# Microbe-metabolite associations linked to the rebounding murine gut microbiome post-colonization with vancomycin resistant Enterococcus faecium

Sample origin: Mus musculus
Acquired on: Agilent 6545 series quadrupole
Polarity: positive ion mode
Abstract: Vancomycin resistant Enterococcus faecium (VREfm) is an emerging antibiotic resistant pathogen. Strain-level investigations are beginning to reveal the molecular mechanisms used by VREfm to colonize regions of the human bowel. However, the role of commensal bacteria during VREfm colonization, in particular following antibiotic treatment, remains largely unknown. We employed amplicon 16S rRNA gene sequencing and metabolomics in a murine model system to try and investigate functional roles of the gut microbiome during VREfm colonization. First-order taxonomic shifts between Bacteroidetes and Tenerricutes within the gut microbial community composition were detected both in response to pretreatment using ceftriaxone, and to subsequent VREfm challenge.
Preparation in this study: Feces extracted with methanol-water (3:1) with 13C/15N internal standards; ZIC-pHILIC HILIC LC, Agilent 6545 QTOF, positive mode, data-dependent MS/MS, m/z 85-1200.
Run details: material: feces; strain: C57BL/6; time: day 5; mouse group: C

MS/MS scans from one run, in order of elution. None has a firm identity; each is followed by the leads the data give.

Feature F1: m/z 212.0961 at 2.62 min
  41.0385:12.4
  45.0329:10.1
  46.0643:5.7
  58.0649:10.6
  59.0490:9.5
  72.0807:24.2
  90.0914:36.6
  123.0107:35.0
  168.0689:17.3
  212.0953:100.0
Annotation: Composition C7H18NO4S+; not identified further.
Peaks: 212.0953: C7H18NO4S+ (precursor); 168.0689: C5H14NO3S+ (C2H4O lost); 123.0107: C3H7O3S+ (C4H11NO lost); 90.0914: C4H12NO+; 72.0807: C4H10N+; 59.0490: C3H7O+; 58.0649: C3H8N+; 46.0643: C2H8N+; 45.0329: C2H5O+; 41.0385: C3H5+
Chance of each structure for C7H17NO4S [M+H]+: C[N+](C)(CCO)CCCS(=O)(=O)[O-], p=0.30; other, p=0.70

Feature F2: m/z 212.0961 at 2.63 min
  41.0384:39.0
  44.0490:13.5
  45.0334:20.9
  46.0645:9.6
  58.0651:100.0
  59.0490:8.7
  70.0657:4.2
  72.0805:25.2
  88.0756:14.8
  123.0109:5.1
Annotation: Likely C[N+](C)(CCO)CCCS(=O)(=O)[O-] (C7H18NO4S, [M]+).
Peaks: 123.0109: C3H7O3S+ (C4H11NO lost); 88.0756: C4H10NO+; 72.0805: C4H10N+; 70.0657: C4H8N+; 59.0490: C3H7O+; 58.0651: C3H8N+ dimethyliminium; 46.0645: C2H8N+; 45.0334: C2H5O+; 44.0490: C2H6N+; 41.0384: C3H5+
Chance of each structure for C7H17NO4S [M]+: C[N+](C)(CCO)CCCS(=O)(=O)[O-], p=0.81; other, p=0.19

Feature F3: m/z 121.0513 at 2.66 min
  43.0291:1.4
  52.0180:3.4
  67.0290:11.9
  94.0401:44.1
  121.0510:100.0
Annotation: Likely Purine, c1ncc2nc[nH]c2n1 (C5H4N4, [M+H]+).
Peaks: 121.0510: C5H5N4+ (precursor); 94.0401: C4H4N3+ (HCN lost); 67.0290: C3H3N2+ (C2H2N2 lost); 52.0180: C3H2N+ (C2H3N3 lost)
Chance of each structure for C5H4N4 [M+H]+: Purine, c1ncc2nc[nH]c2n1, p=0.86; other, p=0.14

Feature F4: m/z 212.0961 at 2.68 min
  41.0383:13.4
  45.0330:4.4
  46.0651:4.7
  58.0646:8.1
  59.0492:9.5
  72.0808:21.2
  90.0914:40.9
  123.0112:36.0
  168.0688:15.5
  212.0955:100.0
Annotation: Composition C7H18NO4S+; not identified further.
Peaks: 212.0955: C7H18NO4S+ (precursor); 168.0688: C5H14NO3S+ (C2H4O lost); 123.0112: C3H7O3S+ (C4H11NO lost); 90.0914: C4H12NO+; 72.0808: C4H10N+; 59.0492: C3H7O+; 58.0646: C3H8N+; 46.0651: C2H8N+; 45.0330: C2H5O+; 41.0383: C3H5+
Chance of each structure for C7H17NO4S [M+H]+: C[N+](C)(CCO)CCCS(=O)(=O)[O-], p=0.30; other, p=0.70

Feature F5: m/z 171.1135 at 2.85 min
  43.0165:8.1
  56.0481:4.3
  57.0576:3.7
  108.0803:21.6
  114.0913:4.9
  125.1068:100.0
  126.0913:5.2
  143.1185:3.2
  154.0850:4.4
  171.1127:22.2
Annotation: Likely formula C8H14N2O2 ([M+H]+, ion C8H15N2O2+). Class: Carboxylic acids and derivatives.
Peaks: 171.1127: C8H15N2O2+ (precursor); 154.0850: C8H12NO2+ (NH3 lost); 126.0913: C7H12NO+ (CH3NO lost); 125.1068: C7H13N2+ (CH2O2 lost); 114.0913: C6H12NO+ (C2H3NO lost); 108.0803: C7H10N+ (CH5NO2 lost)

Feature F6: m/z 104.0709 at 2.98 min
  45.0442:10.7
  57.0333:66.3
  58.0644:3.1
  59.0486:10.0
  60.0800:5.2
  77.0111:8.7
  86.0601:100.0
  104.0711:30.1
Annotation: Tentatively 3-aminoisobutanoic acid, CC(CN)C(=O)O or a related isomer (C4H9NO2, [M+H]+).
Peaks: 104.0711: C4H10NO2+ (precursor); 86.0601: C4H8NO+ (H2O lost); 60.0800: C3H10N+ (CO2 lost); 59.0486: C3H7O+ (CH3NO lost); 57.0333: C3H5O+ (CH5NO lost)
Chance of each structure for C4H9NO2 [M+H]+: 3-aminoisobutanoic acid, CC(CN)C(=O)O, p=0.39; other, p=0.61

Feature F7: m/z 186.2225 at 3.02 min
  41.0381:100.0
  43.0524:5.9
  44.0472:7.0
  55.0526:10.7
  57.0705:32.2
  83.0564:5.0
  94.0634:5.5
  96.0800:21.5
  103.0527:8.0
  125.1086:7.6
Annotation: Composition C12H28N+; not identified further. Class: Organonitrogen compounds. A better scan would help confirm this.
Peaks: 57.0705: C4H9+; 41.0381: C3H5+

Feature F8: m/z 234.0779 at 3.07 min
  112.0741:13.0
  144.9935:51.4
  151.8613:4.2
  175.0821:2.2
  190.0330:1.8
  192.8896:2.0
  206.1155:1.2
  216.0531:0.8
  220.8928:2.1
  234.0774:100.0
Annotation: Likely formula C7H17NO4S ([M+Na]+, ion C7H17NNaO4S+). A better scan would help confirm this.
Peaks: 234.0774: C7H17NNaO4S+ (precursor); 144.9935: C3H6NaO3S+ (C4H11NO lost)
Chance of each structure for C7H17NO4S [M+Na]+: C[N+](C)(CCO)CCCS(=O)(=O)[O-], p=0.46; other, p=0.54

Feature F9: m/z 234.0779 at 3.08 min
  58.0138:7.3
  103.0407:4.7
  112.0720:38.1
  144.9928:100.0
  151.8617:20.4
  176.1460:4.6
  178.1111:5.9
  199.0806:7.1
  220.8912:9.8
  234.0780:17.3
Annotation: Likely formula C7H17NO4S ([M+Na]+, ion C7H17NNaO4S+). A better scan would help confirm this.
Peaks: 234.0780: C7H17NNaO4S+ (precursor); 144.9928: C3H6NaO3S+ (C4H11NO lost)
Chance of each structure for C7H17NO4S [M+Na]+: C[N+](C)(CCO)CCCS(=O)(=O)[O-], p=0.44; other, p=0.56

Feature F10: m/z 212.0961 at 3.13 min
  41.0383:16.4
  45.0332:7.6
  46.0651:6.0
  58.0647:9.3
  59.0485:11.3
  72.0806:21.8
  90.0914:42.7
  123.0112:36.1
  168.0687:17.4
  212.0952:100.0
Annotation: Composition C7H18NO4S+; not identified further.
Peaks: 212.0952: C7H18NO4S+ (precursor); 168.0687: C5H14NO3S+ (C2H4O lost); 123.0112: C3H7O3S+ (C4H11NO lost); 90.0914: C4H12NO+; 72.0806: C4H10N+; 59.0485: C3H7O+; 58.0647: C3H8N+; 46.0651: C2H8N+; 45.0332: C2H5O+; 41.0383: C3H5+
Chance of each structure for C7H17NO4S [M+H]+: C[N+](C)(CCO)CCCS(=O)(=O)[O-], p=0.30; other, p=0.70

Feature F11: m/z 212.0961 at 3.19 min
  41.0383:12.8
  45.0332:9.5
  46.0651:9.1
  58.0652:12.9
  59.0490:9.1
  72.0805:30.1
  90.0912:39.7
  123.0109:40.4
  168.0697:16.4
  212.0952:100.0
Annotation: Composition C7H18NO4S+; not identified further.
Peaks: 212.0952: C7H18NO4S+ (precursor); 123.0109: C3H7O3S+ (C4H11NO lost); 90.0912: C4H12NO+; 72.0805: C4H10N+; 59.0490: C3H7O+; 58.0652: C3H8N+; 46.0651: C2H8N+; 45.0332: C2H5O+; 41.0383: C3H5+
Chance of each structure for C7H17NO4S [M+H]+: C[N+](C)(CCO)CCCS(=O)(=O)[O-], p=0.30; other, p=0.70

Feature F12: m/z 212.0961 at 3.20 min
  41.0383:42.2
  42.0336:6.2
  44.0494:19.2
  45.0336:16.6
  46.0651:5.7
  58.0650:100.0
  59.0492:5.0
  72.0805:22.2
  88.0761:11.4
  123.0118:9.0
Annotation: Likely C[N+](C)(CCO)CCCS(=O)(=O)[O-] (C7H18NO4S, [M]+).
Peaks: 88.0761: C4H10NO+; 72.0805: C4H10N+; 59.0492: C3H7O+; 58.0650: C3H8N+ dimethyliminium; 46.0651: C2H8N+; 45.0336: C2H5O+; 44.0494: C2H6N+; 42.0336: C2H4N+; 41.0383: C3H5+
Chance of each structure for C7H17NO4S [M]+: C[N+](C)(CCO)CCCS(=O)(=O)[O-], p=0.81; other, p=0.19

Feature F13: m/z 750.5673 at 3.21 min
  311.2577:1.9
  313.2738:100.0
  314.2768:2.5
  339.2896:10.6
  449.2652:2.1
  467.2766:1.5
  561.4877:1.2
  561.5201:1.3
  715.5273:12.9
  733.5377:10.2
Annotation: Tentative composition C40H81NO9P+.
Peaks: 733.5377: C40H78O9P+ (NH3 lost); 715.5273: C40H76O8P+ (H2O + NH3 lost); 339.2896: C21H39O3+; 313.2738: C19H37O3+

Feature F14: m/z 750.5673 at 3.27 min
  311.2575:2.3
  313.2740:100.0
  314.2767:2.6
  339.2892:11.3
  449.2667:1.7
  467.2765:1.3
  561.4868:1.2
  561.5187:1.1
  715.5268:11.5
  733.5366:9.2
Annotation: Tentative composition C40H81NO9P+.
Peaks: 733.5366: C40H78O9P+ (NH3 lost); 715.5268: C40H76O8P+ (H2O + NH3 lost); 339.2892: C21H39O3+; 313.2740: C19H37O3+

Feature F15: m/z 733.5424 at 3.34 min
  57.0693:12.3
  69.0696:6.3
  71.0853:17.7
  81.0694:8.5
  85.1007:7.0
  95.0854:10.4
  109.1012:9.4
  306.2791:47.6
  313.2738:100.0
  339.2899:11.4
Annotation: Low-mass fragments fit 109.1012 C8H13+, 95.0854 C7H11+, 85.1007 C6H13+, 81.0694 C6H9+, 71.0853 C5H11+, 69.0696 C5H9+, 57.0693 C4H9+.

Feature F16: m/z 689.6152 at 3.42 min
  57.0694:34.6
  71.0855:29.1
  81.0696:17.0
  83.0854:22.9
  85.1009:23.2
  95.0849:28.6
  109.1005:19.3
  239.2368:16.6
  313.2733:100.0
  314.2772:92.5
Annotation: Low-mass fragments fit 109.1005 C8H13+, 95.0849 C7H11+, 85.1009 C6H13+, 83.0854 C6H11+, 81.0696 C6H9+, 71.0855 C5H11+, 57.0694 C4H9+.

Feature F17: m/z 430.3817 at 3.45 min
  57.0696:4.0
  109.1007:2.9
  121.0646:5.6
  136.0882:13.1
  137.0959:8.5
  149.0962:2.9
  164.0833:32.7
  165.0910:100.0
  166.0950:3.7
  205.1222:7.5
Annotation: Low-mass fragments fit 165.0910 C10H13O2+, 137.0959 C9H13O+, 121.0646 C8H9O+.

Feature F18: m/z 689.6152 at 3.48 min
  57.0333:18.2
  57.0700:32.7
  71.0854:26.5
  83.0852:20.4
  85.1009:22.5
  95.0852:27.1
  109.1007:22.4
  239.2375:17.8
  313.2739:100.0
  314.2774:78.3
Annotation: Low-mass fragments fit 109.1007 C8H13+, 95.0852 C7H11+, 85.1009 C6H13+, 83.0852 C6H11+, 71.0854 C5H11+, 57.0700 C4H9+, 57.0333 C3H5O+.

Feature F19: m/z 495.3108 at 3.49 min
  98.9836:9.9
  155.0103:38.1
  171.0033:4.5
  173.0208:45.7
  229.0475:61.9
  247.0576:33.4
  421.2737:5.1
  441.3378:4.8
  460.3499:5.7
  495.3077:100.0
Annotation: Probably LPG O-18:2, C24H47O8P, as [M+H]+.
Peaks: 495.3077: C24H48O8P+ (precursor); 247.0576: C6H16O8P+; 229.0475: C6H14O7P+; 173.0208: C3H10O6P+; 155.0103: C3H8O5P+; 98.9836: H4O4P+

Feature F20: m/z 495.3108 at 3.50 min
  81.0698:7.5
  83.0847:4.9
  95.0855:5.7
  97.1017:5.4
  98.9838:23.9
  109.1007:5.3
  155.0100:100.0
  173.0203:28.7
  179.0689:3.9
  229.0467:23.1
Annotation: Likely formula C24H47O8P ([M+H]+, ion C24H48O8P+).
Peaks: 229.0467: C6H14O7P+; 173.0203: C3H10O6P+; 155.0100: C3H8O5P+; 109.1007: C8H13+; 98.9838: H4O4P+; 97.1017: C7H13+; 95.0855: C7H11+; 83.0847: C6H11+; 81.0698: C6H9+

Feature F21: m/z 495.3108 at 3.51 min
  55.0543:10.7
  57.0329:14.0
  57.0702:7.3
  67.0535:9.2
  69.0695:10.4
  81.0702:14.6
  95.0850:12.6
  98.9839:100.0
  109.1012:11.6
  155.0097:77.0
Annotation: Likely formula C24H47O8P ([M+H]+, ion C24H48O8P+).
Peaks: 155.0097: C3H8O5P+; 109.1012: C8H13+; 98.9839: H4O4P+; 95.0850: C7H11+; 81.0702: C6H9+; 69.0695: C5H9+; 67.0535: C5H7+; 57.0702: C4H9+; 57.0329: C3H5O+; 55.0543: C4H7+

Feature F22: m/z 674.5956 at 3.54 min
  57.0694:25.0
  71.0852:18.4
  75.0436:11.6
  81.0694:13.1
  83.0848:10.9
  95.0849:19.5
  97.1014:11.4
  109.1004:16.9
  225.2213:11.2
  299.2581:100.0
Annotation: Tentative composition C39H80NO7+.
Peaks: 299.2581: C18H35O3+; 225.2213: C15H29O+; 109.1004: C8H13+; 97.1014: C7H13+; 95.0849: C7H11+; 83.0848: C6H11+; 81.0694: C6H9+; 75.0436: C3H7O2+; 71.0852: C5H11+; 57.0694: C4H9+

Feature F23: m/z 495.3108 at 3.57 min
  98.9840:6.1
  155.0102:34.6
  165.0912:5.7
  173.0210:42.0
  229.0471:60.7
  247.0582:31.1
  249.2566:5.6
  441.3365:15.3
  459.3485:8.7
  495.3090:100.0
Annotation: Probably LPG O-18:2, C24H47O8P, as [M+H]+.
Peaks: 495.3090: C24H48O8P+ (precursor); 249.2566: C18H33+; 247.0582: C6H16O8P+; 229.0471: C6H14O7P+; 173.0210: C3H10O6P+; 165.0912: C10H13O2+; 155.0102: C3H8O5P+; 98.9840: H4O4P+

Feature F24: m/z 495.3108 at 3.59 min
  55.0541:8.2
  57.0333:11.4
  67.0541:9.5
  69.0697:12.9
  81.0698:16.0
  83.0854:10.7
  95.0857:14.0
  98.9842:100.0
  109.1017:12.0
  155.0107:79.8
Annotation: Likely formula C24H47O8P ([M+H]+, ion C24H48O8P+).
Peaks: 155.0107: C3H8O5P+; 109.1017: C8H13+; 98.9842: H4O4P+; 95.0857: C7H11+; 83.0854: C6H11+; 81.0698: C6H9+; 69.0697: C5H9+; 67.0541: C5H7+; 57.0333: C3H5O+; 55.0541: C4H7+

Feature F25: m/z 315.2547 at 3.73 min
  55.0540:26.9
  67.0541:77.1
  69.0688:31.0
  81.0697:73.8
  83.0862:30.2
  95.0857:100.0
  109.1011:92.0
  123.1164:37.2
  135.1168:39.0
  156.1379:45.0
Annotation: Tentatively the lipid FA 18:1;O2 (C18H34O4, [M+H]+).
Peaks: 135.1168: C10H15+; 123.1164: C9H15+; 109.1011: C8H13+; 95.0857: C7H11+; 83.0862: C6H11+; 81.0697: C6H9+; 69.0688: C5H9+; 67.0541: C5H7+; 55.0540: C4H7+

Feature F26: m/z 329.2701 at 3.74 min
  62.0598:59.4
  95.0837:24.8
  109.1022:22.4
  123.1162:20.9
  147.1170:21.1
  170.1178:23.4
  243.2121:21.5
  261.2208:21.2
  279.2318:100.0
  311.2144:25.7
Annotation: Composition C19H37O4+; not identified further. A better scan would help confirm this.

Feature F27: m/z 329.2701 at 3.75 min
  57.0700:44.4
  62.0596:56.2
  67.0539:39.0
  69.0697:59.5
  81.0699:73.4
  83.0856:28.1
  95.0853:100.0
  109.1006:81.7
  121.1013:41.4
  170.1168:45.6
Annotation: Likely formula C19H36O4 ([M+H]+, ion C19H37O4+).
Peaks: 121.1013: C9H13+; 109.1006: C8H13+; 95.0853: C7H11+; 83.0856: C6H11+; 81.0699: C6H9+; 69.0697: C5H9+; 67.0539: C5H7+; 57.0700: C4H9+

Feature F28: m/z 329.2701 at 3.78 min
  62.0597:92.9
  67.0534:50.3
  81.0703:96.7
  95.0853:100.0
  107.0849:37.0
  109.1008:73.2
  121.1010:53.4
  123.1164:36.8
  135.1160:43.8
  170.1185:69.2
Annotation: Likely formula C19H36O4 ([M+H]+, ion C19H37O4+).
Peaks: 135.1160: C10H15+; 123.1164: C9H15+; 121.1010: C9H13+; 109.1008: C8H13+; 107.0849: C8H11+; 95.0853: C7H11+; 81.0703: C6H9+; 67.0534: C5H7+

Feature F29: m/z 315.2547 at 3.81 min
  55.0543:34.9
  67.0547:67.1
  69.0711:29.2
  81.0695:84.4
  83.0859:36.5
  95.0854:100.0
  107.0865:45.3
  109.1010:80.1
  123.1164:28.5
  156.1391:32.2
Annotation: Low-mass fragments fit 123.1164 C9H15+, 109.1010 C8H13+, 95.0854 C7H11+, 83.0859 C6H11+, 81.0695 C6H9+, 55.0543 C4H7+.

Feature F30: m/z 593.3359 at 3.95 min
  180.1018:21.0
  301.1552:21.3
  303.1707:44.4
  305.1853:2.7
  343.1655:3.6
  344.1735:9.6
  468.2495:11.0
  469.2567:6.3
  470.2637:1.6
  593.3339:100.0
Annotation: Tentatively Urobilinogen, CCC1=C(C)C(Cc2[nH]c(Cc3[nH]c(CC4NC(=O)C(C)=C4CC)c(C)c3CCC(=O)O)c(CCC(=O)O)c2C)NC1=O or a related isomer (C33H44N4O6, [M+H]+).
Peaks: 593.3339: C33H45N4O6+ (precursor); 469.2567: C28H37O6+; 344.1735: C19H24N2O4+•; 343.1655: C19H23N2O4+; 305.1853: C17H25N2O3+; 303.1707: C17H23N2O3+; 180.1018: C10H14NO2+
Chance of each structure for C33H44N4O6 [M+H]+: Urobilinogen, CCC1=C(C)C(Cc2[nH]c(Cc3[nH]c(CC4NC(=O)C(C)=C4CC)c(C)c3CCC(=O)O)c(CCC(=O)O)c2C)NC1=O, p=0.28; CCC1=C(C)C(Cc2[nH]c(Cc3[nH]c(CC4NC(=O)C(CC)=C4C)c(C)c3CCC(=O)O)c(CCC(=O)O)c2C)NC1=O, p=0.14; other, p=0.58
